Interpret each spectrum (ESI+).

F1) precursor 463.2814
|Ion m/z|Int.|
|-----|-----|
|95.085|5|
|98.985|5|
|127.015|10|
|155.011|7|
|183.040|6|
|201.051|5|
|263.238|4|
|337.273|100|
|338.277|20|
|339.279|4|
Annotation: Tentatively CCCCCC=CCC=CCCCCCCCC(=O)OCC(O)COP(=O)(O)OCC or a related isomer (C23H43O7P, [M+H]+). Likely class: Glycerophospholipids. tR 442 s.
Assigned peaks: 95.085: C7H11+; 98.985: H4O4P+; 127.015: C2H8O4P+; 183.040: C5H12O5P+; 201.051: C5H14O6P+; 337.273: C21H37O3+ loss of C2H7O4P
Possible structures for C23H43O7P [M+H]+ (probability): CCCCCC=CCC=CCCCCCCCC(=O)OCC(O)COP(=O)(O)OCC (41%); CCCCCC=CCC=CCCCCCCCC(=O)OC(CO)COP(=O)(O)OCC (in silico) (5%); not listed (54%)

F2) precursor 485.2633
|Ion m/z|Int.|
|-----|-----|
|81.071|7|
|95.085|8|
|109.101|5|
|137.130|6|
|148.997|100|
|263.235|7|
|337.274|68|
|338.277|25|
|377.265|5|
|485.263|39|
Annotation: Tentatively CCCCCC=CCC=CCCCCCCCC(=O)OCC(O)COP(=O)(O)OCC or a related isomer (C23H43O7P, [M+Na]+). Likely class: Glycerophospholipids. tR 442 s.
Assigned peaks: 95.085: C7H11+; 109.101: C8H13+; 148.997: C2H7NaO4P+; 263.235: C18H31O+; 377.265: C21H38NaO4+ loss of C2H5O3P; 485.263: C23H43NaO7P+ (precursor)
Possible structures for C23H43O7P [M+Na]+ (probability): CCCCCC=CCC=CCCCCCCCC(=O)OCC(O)COP(=O)(O)OCC (35%); CCCCCC=CCC=CCCCCCCCC(=O)OCC(O)COP(=O)(OC)OC (in silico) (7%); not listed (58%)

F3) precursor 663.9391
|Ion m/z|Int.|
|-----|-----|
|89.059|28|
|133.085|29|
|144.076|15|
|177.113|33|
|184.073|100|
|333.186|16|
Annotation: Small ions: 144.076 C5H10N3O2+, 89.059 C4H9O2+. tR 457 s.

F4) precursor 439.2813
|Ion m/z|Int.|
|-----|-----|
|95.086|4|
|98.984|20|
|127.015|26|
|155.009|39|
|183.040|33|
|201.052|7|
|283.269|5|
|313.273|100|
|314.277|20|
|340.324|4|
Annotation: Tentatively CCCCCCCCCCCCCCCC(=O)OCC(O)COP(=O)(O)OCC or a related isomer (C21H43O7P, [M+H]+). Likely class: Glycerophospholipids. This ion alone may not settle the call. tR 469 s.
Assigned peaks: 95.086: C7H11+; 98.984: H4O4P+; 127.015: C2H8O4P+; 155.009: C3H8O5P+; 201.052: C5H14O6P+; 313.273: C19H37O3+ loss of C2H7O4P

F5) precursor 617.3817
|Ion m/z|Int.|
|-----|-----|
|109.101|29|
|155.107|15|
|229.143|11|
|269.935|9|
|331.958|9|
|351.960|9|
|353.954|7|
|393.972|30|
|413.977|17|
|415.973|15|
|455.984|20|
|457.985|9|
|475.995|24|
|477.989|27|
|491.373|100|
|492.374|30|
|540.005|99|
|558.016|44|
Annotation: Small ions: 155.107 C9H15O2+, 109.101 C8H13+. tR 524 s.

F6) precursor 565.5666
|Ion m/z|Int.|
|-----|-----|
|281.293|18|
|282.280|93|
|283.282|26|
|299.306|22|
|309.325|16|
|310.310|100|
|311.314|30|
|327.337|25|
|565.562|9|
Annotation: Tentatively N-[2-(hexadecanoylamino)ethyl]octadecanamide, CCCCCCCCCCCCCCCCCC(=O)NCCNC(=O)CCCCCCCCCCCCCCC or a related isomer (C36H72N2O2, [M+H]+). tR 526 s.

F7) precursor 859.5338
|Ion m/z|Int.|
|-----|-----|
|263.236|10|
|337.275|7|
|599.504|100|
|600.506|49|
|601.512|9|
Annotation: The ion is C45H80O13P+. tR 527 s.

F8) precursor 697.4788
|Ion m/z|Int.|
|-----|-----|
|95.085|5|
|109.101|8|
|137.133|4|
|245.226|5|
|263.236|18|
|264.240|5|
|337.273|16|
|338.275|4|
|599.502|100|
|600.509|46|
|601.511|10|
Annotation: Tentatively the lipid PA 36:4 (C39H69O8P, [M+H]+). tR 535 s.
Assigned peaks: 95.085: C7H11+; 109.101: C8H13+; 137.133: C10H17+; 245.226: C18H29+; 263.236: C18H31O+; 337.273: C21H37O3+; 599.502: C39H67O4+ loss of H3PO4; 600.509: C39H68O4+•

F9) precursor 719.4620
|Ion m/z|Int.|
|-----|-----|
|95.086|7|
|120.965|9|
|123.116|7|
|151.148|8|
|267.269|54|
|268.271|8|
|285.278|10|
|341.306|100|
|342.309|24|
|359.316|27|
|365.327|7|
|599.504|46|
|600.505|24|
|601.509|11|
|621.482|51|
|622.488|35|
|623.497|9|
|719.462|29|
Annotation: Ion formula probably C39H69NaO8P+. tR 546 s.

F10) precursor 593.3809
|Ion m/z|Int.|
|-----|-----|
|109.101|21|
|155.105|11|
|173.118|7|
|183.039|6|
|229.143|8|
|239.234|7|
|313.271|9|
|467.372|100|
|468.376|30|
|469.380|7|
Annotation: Likely formula C30H57O9P ([M+H]+, ion C30H58O9P+). tR 550 s.
Assigned peaks: 109.101: C8H13+; 229.143: C12H21O4+; 313.271: C19H37O3+; 467.372: C28H51O5+ loss of C2H7O4P
Possible structures for C30H57O9P [M+H]+ (probability): CCCCCCCCCCCCCCCC(=O)OCC(COP(=O)(O)OCC)OC(=O)CCCCCCCC=O (in silico) (20%); not listed (80%)

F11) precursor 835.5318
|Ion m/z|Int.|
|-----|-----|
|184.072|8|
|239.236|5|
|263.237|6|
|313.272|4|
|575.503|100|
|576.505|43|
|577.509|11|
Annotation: Tentatively the lipid PI 34:2 (C43H79O13P, [M+H]+). tR 570 s.
Assigned peaks: 239.236: C16H31O+; 263.237: C18H31O+; 313.272: C19H37O3+; 575.503: C37H67O4+

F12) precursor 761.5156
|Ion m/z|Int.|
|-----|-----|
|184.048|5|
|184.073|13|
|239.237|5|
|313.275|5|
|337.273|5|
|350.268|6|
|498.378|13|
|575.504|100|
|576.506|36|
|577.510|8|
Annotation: Tentatively the lipid PS 34:2 (C40H74NO10P, [M+H]+). The selected precursor is its M+1 isotope peak. tR 572 s.

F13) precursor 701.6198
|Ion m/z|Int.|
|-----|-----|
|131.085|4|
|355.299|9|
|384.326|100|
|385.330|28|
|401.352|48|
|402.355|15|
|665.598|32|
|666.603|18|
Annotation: Ion formula probably C44H81N2O4+. Likely class: Fatty Acyls. tR 573 s.
Assigned peaks: 131.085: C10H11+; 355.299: C25H39O+; 384.326: C26H42NO+; 401.352: C26H45N2O+; 665.598: C44H77N2O2+ loss of 2 H2O; 666.603: C44H78N2O2+•
Possible structures for C44H80N2O4 [M+H]+ (probability): CCCCCCC(O)CCCCCCCCCCC(=O)NCc1cccc(CNC(=O)CCCCCCCCCCC(O)CCCCCC)c1 (28%); CCCCCCC(O)CCCCCCCCCCC(=O)NCc1ccc(CNC(=O)CCCCCCCCCCC(O)CCCCCC)cc1 (17%); CCCCCCCC(O)CCCCCCCCCC(=O)NCc1cccc(CNC(=O)CCCCCCCCCC(O)CCCCCCC)c1 (3%); not listed (52%)

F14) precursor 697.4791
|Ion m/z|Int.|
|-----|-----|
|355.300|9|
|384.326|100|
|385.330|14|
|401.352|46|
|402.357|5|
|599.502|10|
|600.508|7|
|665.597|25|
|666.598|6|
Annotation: Ion formula probably C39H70O8P+. tR 574 s.

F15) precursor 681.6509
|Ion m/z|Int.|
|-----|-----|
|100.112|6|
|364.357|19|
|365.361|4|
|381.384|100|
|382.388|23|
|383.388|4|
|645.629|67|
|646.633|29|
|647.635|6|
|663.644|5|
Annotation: Tentatively CCCCCCC(O)CCCCCCCCCCC(=O)NCCCCCCNC(=O)CCCCCCCCCCC(O)CCCCCC or a related isomer (C42H84N2O4, [M+H]+). Likely class: Fatty Acyls. tR 578 s.
Assigned peaks: 100.112: C6H14N+; 364.357: C24H46NO+; 381.384: C24H49N2O+; 645.629: C42H81N2O2+ loss of 2 H2O
Possible structures for C42H84N2O4 [M+H]+ (probability): CCCCCCC(O)CCCCCCCCCCC(=O)NCCCCCCNC(=O)CCCCCCCCCCC(O)CCCCCC (51%); CCCCCCCCC(O)CCCCCCCCC(=O)NCCCCCCNC(=O)CCCCCCCCC(O)CCCCCCCC (4%); not listed (45%)

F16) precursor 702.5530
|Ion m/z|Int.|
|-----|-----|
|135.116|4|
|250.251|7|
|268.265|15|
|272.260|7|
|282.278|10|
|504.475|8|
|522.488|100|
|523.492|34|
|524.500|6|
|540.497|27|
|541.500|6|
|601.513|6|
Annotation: Tentatively the lipid HexCer 33:1;O3 (C39H75NO9, [M+H]+). tR 591 s.
Assigned peaks: 135.116: C10H15+; 282.278: C18H36NO+; 504.475: C33H62NO2+ loss of C6H14O7; 522.488: C33H64NO3+ loss of C6H12O6; 524.500: C33H66NO3+ loss of C6H10O6; 540.497: C33H66NO4+ loss of C6H10O5

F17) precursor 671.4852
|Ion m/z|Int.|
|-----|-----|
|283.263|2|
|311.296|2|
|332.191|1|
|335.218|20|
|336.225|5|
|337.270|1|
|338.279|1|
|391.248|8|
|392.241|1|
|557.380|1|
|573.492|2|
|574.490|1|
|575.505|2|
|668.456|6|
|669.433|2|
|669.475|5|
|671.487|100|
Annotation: Ion formula probably C39H68NaO7+. tR 601 s.
Assigned peaks: 283.263: C18H35O2+; 335.218: C18H32NaO4+; 337.270: C19H38NaO3+; 391.248: C23H35O5+; 557.380: C32H54NaO6+ loss of C7H14O; 671.487: C39H68NaO7+ (precursor)

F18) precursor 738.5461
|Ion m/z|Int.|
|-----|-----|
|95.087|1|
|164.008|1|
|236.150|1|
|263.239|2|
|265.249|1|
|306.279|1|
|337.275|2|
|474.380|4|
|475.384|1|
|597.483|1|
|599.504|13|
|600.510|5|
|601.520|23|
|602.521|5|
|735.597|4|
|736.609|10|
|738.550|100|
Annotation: Ion formula probably C40H77NNaO9+. This ion alone may not settle the call. tR 603 s.

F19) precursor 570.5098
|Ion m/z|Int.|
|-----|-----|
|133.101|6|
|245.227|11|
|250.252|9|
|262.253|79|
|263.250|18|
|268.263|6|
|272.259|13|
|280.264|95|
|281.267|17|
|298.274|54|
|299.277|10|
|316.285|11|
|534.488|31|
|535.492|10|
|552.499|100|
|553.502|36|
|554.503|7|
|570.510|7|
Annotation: Likely formula C34H67NO5 ([M+H]+, ion C34H68NO5+). tR 617 s.
Assigned peaks: 133.101: C10H13+; 250.252: C17H32N+; 262.253: C18H32N+; 268.263: C17H34NO+; 280.264: C18H34NO+; 298.274: C18H36NO2+; 316.285: C18H38NO3+; 534.488: C34H64NO3+ loss of 2 H2O; 552.499: C34H66NO4+ loss of H2O; 570.510: C34H68NO5+ (precursor)

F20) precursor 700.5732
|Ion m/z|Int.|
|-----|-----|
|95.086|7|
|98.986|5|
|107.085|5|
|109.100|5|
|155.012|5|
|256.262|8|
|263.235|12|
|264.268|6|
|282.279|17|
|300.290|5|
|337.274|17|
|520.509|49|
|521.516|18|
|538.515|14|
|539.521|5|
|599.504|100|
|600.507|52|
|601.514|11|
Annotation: The ion is C40H78NO8+. tR 618 s.
Assigned peaks: 95.086: C7H11+; 107.085: C8H11+; 109.100: C8H13+; 256.262: C16H34NO+; 264.268: C18H34N+; 282.279: C18H36NO+; 337.274: C21H37O3+; 520.509: C34H66NO2+ loss of C6H12O6; 600.507: C39H68O4+•

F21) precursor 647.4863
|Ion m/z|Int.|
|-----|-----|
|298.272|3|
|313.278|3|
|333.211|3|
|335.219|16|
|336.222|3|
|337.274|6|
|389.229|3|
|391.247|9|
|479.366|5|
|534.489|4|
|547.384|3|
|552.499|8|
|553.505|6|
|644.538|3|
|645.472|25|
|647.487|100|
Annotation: Ion formula probably C37H68NaO7+. A better scan would help confirm this. tR 620 s.

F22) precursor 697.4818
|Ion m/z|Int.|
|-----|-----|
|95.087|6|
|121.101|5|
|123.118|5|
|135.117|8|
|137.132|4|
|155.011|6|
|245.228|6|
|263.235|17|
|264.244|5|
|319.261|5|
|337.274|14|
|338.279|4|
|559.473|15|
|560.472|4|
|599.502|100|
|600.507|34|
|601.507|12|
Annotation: Tentatively the lipid PA 36:4 (C39H69O8P, [M+H]+). tR 622 s.
Assigned peaks: 121.101: C9H13+; 135.117: C10H15+; 137.132: C10H17+; 263.235: C18H31O+; 319.261: C21H35O2+; 599.502: C39H67O4+ loss of H3PO4

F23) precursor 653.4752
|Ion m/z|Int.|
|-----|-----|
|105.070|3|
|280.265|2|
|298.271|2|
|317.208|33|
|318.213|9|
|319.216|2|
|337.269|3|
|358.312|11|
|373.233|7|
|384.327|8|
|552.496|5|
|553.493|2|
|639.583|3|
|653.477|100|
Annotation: Ion formula probably C39H66NaO6+. tR 630 s.
Assigned peaks: 105.070: C8H9+; 317.208: C18H30NaO3+; 337.269: C19H38NaO3+; 373.233: C21H34NaO4+; 553.493: C36H66NaO2+ loss of C3O4; 653.477: C39H66NaO6+ (precursor)

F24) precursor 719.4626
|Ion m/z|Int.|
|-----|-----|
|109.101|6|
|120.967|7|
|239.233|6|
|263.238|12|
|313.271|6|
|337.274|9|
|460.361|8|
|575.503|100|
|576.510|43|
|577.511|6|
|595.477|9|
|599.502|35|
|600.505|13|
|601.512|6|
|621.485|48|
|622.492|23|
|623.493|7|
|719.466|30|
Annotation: Ion formula probably C39H69NaO8P+. tR 632 s.
Assigned peaks: 109.101: C8H13+; 337.274: C21H37O3+; 575.503: C37H67O4+ loss of C2H2NaO4P; 576.510: C37H68O4+•; 621.485: C39H66NaO4+ loss of H3PO4; 622.492: C39H67NaO4+•; 719.466: C39H69NaO8P+ (precursor)

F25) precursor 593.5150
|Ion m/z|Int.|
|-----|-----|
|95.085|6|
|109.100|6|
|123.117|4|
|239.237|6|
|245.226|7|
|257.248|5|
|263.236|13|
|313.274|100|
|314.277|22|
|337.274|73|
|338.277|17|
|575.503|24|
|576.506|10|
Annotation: Ion formula probably C37H69O5+. tR 634 s.
Assigned peaks: 95.085: C7H11+; 109.100: C8H13+; 123.117: C9H15+; 239.237: C16H31O+; 245.226: C18H29+; 263.236: C18H31O+; 313.274: C19H37O3+; 337.274: C21H37O3+; 575.503: C37H67O4+ loss of H2O

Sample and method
Source given for the study: food metagenome
MS platform: maXis
Method: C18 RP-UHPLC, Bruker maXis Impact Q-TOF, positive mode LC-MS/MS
Extract: ethanol
Material: food and beverage
Dataset: Global Foodomics dataset 3500
Keywords: food
